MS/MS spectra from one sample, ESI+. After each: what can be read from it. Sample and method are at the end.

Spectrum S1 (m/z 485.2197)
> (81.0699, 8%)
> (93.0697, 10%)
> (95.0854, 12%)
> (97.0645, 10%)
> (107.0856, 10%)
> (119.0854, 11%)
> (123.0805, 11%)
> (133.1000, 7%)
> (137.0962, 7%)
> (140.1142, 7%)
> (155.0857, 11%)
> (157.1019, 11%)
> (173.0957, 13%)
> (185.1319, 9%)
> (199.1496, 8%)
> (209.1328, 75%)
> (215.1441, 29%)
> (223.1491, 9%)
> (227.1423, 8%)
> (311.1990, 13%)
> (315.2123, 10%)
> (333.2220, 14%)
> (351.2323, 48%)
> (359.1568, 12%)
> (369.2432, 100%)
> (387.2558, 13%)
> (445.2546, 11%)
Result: Ion C24H37O8S+, likely [M+H]+ of C24H36O8S; structure open. Observed at 243 s.

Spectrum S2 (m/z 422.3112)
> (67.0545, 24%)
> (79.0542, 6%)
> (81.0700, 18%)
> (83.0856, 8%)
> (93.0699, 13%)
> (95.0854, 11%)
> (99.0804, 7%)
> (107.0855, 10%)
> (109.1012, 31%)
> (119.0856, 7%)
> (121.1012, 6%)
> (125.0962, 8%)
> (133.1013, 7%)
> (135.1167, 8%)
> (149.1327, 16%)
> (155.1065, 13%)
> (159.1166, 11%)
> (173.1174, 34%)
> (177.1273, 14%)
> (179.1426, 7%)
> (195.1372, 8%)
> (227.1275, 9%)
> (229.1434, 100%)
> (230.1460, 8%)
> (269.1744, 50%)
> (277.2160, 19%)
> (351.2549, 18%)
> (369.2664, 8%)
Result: Likely the lipid MG 18:1;O3 (C21H40O7, [M+NH4]+). Observed at 253 s.

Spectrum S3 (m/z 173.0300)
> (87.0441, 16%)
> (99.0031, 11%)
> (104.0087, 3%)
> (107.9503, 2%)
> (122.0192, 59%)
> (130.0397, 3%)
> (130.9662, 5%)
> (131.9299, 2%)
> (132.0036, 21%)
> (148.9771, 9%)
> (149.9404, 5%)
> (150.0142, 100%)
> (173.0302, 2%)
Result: Likely inorganic or metal-containing ion. This scan alone may not settle the call. Observed at 253 s.

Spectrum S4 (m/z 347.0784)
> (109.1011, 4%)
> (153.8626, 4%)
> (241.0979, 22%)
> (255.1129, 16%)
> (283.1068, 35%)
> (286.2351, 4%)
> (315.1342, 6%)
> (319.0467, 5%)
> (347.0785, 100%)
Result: Precursor loses C2H4 to 319.0467. The ion is C13H16N4NaO4S+. Another ion of the same compound would help confirm this. Observed at 245 s.

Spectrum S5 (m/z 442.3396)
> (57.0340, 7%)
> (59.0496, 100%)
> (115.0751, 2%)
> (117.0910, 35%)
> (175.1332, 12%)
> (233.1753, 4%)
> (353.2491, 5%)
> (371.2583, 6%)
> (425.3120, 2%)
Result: Likely PPG (7), CC(O)COC(C)COC(C)COC(C)COC(C)COC(C)COC(C)CO (C21H44O8, [M+NH4]+). Likely class: Organooxygen compounds. Observed at 255 s.
Ranked candidates for C21H44O8 [M+NH4]+: PPG (7), CC(O)COC(C)COC(C)COC(C)COC(C)COC(C)COC(C)CO 0.86 | CC(O)COCC(C)OCC(C)OCC(C)OCC(C)OCC(C)OCC(C)O 0.03 | none of these 0.11

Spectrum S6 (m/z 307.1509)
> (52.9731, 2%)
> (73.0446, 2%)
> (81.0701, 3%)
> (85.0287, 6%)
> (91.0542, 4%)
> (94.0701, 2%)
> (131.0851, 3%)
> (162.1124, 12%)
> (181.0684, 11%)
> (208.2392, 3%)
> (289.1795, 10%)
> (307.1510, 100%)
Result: By mass alone: 162.1124 C7H16NO3+, 131.0851 C10H11+, 91.0542 C7H7+, 85.0287 C4H5O2+, 81.0701 C6H9+. Observed at 250 s.

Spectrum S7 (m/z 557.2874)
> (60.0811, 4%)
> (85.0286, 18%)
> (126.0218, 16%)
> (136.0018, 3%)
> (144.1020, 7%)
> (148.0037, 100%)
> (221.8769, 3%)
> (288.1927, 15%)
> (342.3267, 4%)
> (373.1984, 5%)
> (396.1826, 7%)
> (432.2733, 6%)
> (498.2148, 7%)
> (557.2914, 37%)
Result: Ion C25H46N2NaO8S+, likely [M+Na]+ of C25H46N2O8S; structure open. Another ion of the same compound would help confirm this. Observed at 250 s.

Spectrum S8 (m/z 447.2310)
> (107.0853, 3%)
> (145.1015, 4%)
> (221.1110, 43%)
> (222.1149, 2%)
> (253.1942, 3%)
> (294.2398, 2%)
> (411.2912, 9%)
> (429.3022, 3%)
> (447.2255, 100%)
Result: By mass alone: 145.1015 C11H13+, 107.0853 C8H11+. Candidate ion formulas, none certain: C24H35N2O4S+ (68% of fragment height). Observed at 256 s.

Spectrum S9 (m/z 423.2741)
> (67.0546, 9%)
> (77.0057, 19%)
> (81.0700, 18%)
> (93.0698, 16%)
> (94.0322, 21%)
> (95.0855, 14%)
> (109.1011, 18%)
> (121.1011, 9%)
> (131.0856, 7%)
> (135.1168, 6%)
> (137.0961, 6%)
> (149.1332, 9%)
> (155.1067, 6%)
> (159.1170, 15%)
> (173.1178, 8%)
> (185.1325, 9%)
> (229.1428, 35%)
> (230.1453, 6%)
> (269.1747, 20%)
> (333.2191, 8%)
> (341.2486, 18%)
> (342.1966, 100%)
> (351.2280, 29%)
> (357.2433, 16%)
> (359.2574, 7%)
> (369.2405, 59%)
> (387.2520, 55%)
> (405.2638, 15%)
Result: Precursor loses H2O to 405.2638, 2 H2O to 387.2520. Ion C24H39O6+, likely [M+H]+ of C24H38O6; structure open. Observed at 249 s.

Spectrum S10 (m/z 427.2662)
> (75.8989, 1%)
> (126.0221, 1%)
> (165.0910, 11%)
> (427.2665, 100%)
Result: A weak lead: MG 18:1;O3, C21H40O7, [M+Na]+. Another ion of the same compound would help confirm this. Observed at 250 s.

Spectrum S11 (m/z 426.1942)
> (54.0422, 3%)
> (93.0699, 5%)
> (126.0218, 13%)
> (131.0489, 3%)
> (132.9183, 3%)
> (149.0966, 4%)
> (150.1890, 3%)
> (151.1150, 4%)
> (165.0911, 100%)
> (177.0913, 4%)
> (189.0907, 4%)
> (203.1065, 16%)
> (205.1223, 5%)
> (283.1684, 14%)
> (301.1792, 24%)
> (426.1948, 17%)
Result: Ion C21H32NO6S+, likely [M+H]+ of C21H31NO6S; structure open. Observed at 236 s.

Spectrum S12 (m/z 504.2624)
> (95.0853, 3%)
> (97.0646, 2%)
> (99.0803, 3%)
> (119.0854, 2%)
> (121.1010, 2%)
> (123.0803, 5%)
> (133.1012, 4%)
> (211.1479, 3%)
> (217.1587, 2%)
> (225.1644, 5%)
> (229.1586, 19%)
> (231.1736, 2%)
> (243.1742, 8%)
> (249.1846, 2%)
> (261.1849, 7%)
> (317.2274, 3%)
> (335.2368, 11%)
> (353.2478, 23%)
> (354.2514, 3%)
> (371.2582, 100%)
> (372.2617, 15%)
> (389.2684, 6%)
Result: The ion is C24H42NO8S+. Observed at 247 s.

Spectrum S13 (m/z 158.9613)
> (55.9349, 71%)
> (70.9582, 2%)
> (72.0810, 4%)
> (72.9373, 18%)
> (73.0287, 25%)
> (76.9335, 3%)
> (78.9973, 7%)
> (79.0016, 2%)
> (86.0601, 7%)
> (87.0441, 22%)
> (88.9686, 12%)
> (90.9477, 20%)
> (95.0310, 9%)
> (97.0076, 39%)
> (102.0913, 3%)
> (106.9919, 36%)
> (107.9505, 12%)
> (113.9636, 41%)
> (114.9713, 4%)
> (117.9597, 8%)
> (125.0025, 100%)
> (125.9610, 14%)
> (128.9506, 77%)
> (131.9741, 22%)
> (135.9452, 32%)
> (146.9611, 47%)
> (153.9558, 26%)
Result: Likely inorganic or metal-containing ion. Observed at 237 s.

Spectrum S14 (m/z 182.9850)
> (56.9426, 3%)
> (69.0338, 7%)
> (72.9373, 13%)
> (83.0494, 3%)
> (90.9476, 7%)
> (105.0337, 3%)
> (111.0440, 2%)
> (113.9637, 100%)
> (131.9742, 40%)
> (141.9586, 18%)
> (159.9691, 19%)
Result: Likely inorganic or metal-containing ion. Observed at 239 s.

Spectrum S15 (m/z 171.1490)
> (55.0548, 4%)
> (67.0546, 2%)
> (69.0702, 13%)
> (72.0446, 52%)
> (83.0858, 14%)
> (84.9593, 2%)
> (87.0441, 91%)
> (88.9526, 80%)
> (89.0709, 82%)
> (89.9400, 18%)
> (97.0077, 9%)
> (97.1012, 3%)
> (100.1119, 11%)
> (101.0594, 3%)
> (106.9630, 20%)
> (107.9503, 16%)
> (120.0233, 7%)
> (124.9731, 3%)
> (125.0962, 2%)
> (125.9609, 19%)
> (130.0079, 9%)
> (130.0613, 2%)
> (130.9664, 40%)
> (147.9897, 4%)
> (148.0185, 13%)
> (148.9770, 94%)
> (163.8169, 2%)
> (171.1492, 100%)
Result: Ion C9H19N2O+, likely [M+H]+ of C9H18N2O; structure open. Much of the strong signal is not assigned to this ion. Observed at 243 s.

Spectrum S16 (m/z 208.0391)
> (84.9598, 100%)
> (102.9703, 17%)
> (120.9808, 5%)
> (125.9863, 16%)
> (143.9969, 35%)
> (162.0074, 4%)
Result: Reads as calcium adduct ion (CaC7H10N3O2+). Observed at 240 s.

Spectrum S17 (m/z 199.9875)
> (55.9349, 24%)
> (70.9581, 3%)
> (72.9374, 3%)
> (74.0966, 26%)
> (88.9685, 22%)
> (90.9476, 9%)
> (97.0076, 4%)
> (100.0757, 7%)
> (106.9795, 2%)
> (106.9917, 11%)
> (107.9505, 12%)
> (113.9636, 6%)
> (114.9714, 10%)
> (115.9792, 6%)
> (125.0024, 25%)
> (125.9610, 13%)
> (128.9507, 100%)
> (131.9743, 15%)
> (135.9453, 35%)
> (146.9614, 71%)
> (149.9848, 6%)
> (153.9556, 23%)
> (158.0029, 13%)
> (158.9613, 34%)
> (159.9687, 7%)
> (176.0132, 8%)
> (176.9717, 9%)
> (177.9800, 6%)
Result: Likely inorganic or metal-containing ion. Observed at 247 s.

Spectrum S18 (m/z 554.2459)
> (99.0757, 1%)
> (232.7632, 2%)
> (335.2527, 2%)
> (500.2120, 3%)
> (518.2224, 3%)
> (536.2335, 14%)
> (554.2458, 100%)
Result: Ion formula probably C27H37N3NaO8+. Another ion of the same compound would help confirm this. Observed at 250 s.

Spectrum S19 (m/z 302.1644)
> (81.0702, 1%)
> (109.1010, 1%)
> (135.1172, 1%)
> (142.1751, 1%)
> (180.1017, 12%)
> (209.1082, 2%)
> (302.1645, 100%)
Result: Ion formula probably C20H20N3+. Observed at 241 s.

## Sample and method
Organism or sample type: Mus musculus
Acquired on: Q Exactive
Preparation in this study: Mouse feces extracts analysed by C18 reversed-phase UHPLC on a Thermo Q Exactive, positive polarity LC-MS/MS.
Material: feces
Medium: high-fat diet
Title: SEED - Fpr1
MassIVE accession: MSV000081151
